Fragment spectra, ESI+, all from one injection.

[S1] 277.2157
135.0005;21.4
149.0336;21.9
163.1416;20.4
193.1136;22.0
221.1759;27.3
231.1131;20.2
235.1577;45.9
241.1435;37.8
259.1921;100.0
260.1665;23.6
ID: Ion formula C18H29O2+; adduct and structure open. This scan alone may not settle the call. Much of the strong signal is not assigned to this ion. RT = 12.5 min

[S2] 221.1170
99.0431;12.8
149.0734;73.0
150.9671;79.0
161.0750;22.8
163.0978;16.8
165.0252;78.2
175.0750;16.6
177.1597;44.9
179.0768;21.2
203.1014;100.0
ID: Losses from the precursor: C2H6O to 175.0750. Ion formula C13H17O3+; adduct and structure open. This scan alone may not settle the call. Much of the strong signal is not assigned to this ion. RT = 12.2 min

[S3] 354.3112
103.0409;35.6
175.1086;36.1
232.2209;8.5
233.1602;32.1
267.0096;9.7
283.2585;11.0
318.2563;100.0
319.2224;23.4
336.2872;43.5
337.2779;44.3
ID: Likely siloxane background ion. This scan alone may not settle the call. RT = 12.1 min

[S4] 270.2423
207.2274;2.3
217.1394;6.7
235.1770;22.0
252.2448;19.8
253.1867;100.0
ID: Ion formula C16H32NO2+; adduct and structure open. This scan alone may not settle the call. Much of the strong signal is not assigned to this ion. RT = 11.5 min

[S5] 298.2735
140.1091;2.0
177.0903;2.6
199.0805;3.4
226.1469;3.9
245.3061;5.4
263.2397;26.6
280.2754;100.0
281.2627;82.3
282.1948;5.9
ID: Tentative composition C18H36NO2+. Much of the strong signal is not assigned to this ion. RT = 11.8 min

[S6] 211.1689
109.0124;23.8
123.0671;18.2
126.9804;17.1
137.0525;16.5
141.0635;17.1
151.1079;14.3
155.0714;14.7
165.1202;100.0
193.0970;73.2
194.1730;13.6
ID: Ion formula C13H23O2+; adduct and structure open. This scan alone may not settle the call. Much of the strong signal is not assigned to this ion. RT = 11.6 min

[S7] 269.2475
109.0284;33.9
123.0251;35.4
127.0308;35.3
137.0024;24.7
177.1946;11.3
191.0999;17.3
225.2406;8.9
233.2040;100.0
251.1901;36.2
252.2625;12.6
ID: Ion formula C17H33O2+; adduct and structure open. This scan alone may not settle the call. Much of the strong signal is not assigned to this ion. RT = 13.0 min

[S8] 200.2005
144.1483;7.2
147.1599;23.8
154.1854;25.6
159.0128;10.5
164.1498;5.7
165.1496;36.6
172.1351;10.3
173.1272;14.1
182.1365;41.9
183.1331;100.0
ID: Tentative composition C12H26NO+. RT = 12.5 min

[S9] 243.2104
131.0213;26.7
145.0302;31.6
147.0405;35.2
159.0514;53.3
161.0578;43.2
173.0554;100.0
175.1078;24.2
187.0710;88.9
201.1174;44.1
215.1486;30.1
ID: No formula scored well. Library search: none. RT = 11.3 min

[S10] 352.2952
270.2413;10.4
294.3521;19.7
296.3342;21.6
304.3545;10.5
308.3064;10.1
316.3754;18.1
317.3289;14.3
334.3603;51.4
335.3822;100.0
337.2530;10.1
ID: Losses from the precursor: CO2 to 308.3064. Tentative composition C20H38N3O2+. This scan alone may not settle the call. RT = 11.8 min

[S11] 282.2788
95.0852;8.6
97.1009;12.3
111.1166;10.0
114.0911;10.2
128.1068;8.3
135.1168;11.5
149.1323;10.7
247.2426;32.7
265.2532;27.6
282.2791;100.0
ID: Losses from the precursor: NH3 to 265.2532, H2O + NH3 to 247.2426. Tentatively the lipid FA 18:1 amide (C18H35NO, [M+H]+). RT = 12.0 min

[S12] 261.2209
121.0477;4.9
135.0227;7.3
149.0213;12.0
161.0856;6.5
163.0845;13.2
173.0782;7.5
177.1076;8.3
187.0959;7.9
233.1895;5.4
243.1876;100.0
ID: Ion formula C18H29O+; adduct and structure open. This scan alone may not settle the call. Much of the strong signal is not assigned to this ion. RT = 12.2 min

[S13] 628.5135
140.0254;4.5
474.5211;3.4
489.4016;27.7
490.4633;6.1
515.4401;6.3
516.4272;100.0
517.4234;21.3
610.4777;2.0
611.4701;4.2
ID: Ranked ion formulas (unconfirmed): C36H70NO7+, score 0.72. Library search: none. RT = 12.3 min

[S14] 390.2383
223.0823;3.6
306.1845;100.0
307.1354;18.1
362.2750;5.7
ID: Ranked ion formulas (unconfirmed): C21H32N3O4+, score 0.16. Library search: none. RT = 12.7 min

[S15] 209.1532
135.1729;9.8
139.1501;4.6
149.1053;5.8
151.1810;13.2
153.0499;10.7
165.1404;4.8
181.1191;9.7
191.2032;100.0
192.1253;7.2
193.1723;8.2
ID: Tentative composition C13H21O2+. This scan alone may not settle the call. Much of the strong signal is not assigned to this ion. RT = 12.6 min

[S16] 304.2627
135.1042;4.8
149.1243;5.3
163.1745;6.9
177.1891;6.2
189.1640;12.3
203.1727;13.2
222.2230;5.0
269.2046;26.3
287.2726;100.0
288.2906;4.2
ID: Tentative composition C20H34NO+. Much of the strong signal is not assigned to this ion. RT = 12.7 min

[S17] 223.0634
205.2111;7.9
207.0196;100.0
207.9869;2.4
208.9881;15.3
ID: Likely siloxane background ion. This scan alone may not settle the call. RT = 12.1 min

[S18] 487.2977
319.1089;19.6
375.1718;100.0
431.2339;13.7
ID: Tentatively CC(C)(C)c1cc2c(c(C(C)(C)C)c1)OP(=O)(O)Oc1c(cc(C(C)(C)C)cc1C(C)(C)C)C2 (C29H43O4P, [M+H]+). RT = 11.7 min.
Possible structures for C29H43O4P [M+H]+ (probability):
- CC(C)(C)c1cc2c(c(C(C)(C)C)c1)OP(=O)(O)Oc1c(cc(C(C)(C)C)cc1C(C)(C)C)C2 0.54
- CC(C)(C)c1ccc2c(C(C)(C)C)c1Cc1c(C(C)(C)C)ccc(c1C(C)(C)C)OP(=O)(O)O2 0.04
- COP1(=O)Oc2c(cc(C(C)(C)C)cc2C(C)(C)C)-c2cc(C(C)(C)C)cc(C(C)(C)C)c2O1 0.04
- CC(C)(C)c1cc2c(c(C(C)(C)C)c1)Cc1c(cc(C(C)(C)C)cc1C(C)(C)C)OP(=O)(O)O2 0.04
- not listed 0.34

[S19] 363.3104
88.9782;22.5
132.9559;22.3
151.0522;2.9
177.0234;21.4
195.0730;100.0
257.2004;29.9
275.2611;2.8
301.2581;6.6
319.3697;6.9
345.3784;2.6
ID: Ion formula C20H43O5+; adduct and structure open. This scan alone may not settle the call. Much of the strong signal is not assigned to this ion. RT = 12.9 min

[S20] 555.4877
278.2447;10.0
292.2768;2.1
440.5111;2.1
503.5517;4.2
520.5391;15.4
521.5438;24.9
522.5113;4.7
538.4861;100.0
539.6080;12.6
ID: Tentative composition C36H63N2O2+. This scan alone may not settle the call. RT = 11.4 min

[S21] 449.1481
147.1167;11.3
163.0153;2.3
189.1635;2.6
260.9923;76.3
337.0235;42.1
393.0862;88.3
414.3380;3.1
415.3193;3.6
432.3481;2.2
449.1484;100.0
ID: Losses from the precursor: C4H8 to 393.0862. Low-mass fragments fit 147.1167 C11H15+. Ranked ion formulas (unconfirmed): C19H31O8P2+, score 0.31; C24H27NaO5P+, score 0.13. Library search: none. RT = 12.1 min

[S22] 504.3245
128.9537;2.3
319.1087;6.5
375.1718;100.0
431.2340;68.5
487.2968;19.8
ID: Tentative composition C29H47NO4P+. RT = 11.6 min.
Possible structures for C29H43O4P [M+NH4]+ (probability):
- CC(C)(C)c1cc2c(c(C(C)(C)C)c1)OP(=O)(O)Oc1c(cc(C(C)(C)C)cc1C(C)(C)C)C2 0.47
- not listed 0.53

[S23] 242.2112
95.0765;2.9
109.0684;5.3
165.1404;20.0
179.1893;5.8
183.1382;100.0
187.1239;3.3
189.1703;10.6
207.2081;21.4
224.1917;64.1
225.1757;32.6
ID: Losses from the precursor: C3H9N to 183.1382. Tentative composition C14H28NO2+. Much of the strong signal is not assigned to this ion. RT = 11.9 min

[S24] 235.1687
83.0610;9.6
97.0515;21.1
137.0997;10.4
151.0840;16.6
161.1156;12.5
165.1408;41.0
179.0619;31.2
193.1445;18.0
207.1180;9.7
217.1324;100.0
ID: Ion formula C15H23O2+; adduct and structure open. This scan alone may not settle the call. Much of the strong signal is not assigned to this ion. RT = 11.8 min

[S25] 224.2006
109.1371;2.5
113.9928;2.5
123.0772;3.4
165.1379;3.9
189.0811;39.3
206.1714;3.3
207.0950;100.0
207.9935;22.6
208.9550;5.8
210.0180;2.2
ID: Ion formula C14H26NO+; adduct and structure open. This scan alone may not settle the call. Much of the strong signal is not assigned to this ion. RT = 12.0 min

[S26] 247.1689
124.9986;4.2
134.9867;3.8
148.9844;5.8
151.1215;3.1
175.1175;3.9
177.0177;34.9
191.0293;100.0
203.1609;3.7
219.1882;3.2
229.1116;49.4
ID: Ion formula C16H23O2+; adduct and structure open. This scan alone may not settle the call. Much of the strong signal is not assigned to this ion. RT = 12.0 min

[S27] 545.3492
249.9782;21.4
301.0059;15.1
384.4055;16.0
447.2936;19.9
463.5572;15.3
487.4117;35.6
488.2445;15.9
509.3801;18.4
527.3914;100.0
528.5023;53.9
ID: Tentative composition C31H50N2O4P+. Another ion of the same compound would help confirm this. Much of the strong signal is not assigned to this ion. RT = 11.9 min

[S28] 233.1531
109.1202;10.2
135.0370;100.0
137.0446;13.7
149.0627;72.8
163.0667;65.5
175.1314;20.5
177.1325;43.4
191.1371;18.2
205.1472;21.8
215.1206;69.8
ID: Ion formula C15H21O2+; adduct and structure open. This scan alone may not settle the call. Much of the strong signal is not assigned to this ion. RT = 12.4 min

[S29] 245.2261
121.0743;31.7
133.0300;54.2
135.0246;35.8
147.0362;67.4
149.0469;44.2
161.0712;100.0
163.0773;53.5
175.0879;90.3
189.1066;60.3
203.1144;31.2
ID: Ion formula C18H29+; adduct and structure open. This scan alone may not settle the call. Much of the strong signal is not assigned to this ion. RT = 12.8 min

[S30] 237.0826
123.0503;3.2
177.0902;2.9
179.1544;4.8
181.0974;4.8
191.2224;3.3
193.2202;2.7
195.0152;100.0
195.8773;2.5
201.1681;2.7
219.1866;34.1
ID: Probably not a sample metabolite as such: calcium adduct ion, CaC8H21O3S+. This scan alone may not settle the call. RT = 12.4 min

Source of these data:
Organism: Homo sapiens
Mass spectrometer: LTQ Orbitrap Velos
Method: lipidomics, positive mode
Material: Calu-3 2B4 cells
Time: 18 hours
Treatment: mock infection
Title: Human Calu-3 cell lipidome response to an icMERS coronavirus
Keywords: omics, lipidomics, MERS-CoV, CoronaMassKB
